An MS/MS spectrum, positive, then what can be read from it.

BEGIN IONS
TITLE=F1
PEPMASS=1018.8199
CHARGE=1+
109.7954 125
113.5481 105
310.3096 999 C20H40NO+
523.9497 110
611.5403 420 C41H71O3+
END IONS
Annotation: Likely formula C61H112NO8P ([M+H]+, ion C61H113NO8P+). Class: Glycerophospholipids. RT = 19.9 min CE 30.
Ranked candidates for C61H112NO8P [M+H]+: 0.04 CCC=CCC=CCC=CCC=CCC=CCCCCCCCCCCCCCCCCCCCCCC(=O)OCC(O)COP(=O)(O)OCCNC(=O)CCCCCCCCCCCCCCCCC | 0.04 CCCCCC=CCC=CCC=CCC=CCC=CCCCCCCCCCCCCCCCCCCC(=O)OCC(O)COP(=O)(O)OCCNC(=O)CCCCCCCCCCCCCCCCC | 0.03 CCC=CCC=CCC=CCC=CCCCCC(=O)OC(COC=CCCCCCCCCCCCCCCCCCC)COP(=O)(O)OCCNC(=O)CCCCCCCCCCCCCCCCC | 0.89 not listed

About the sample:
Mass spectrometer: Thermo Orbitrap ID-X Tribrid
Study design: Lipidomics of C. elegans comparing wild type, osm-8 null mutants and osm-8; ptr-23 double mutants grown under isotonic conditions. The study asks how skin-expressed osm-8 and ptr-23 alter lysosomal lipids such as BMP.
Method: positive mode lipidomics, C18
Run type: pooled QC
This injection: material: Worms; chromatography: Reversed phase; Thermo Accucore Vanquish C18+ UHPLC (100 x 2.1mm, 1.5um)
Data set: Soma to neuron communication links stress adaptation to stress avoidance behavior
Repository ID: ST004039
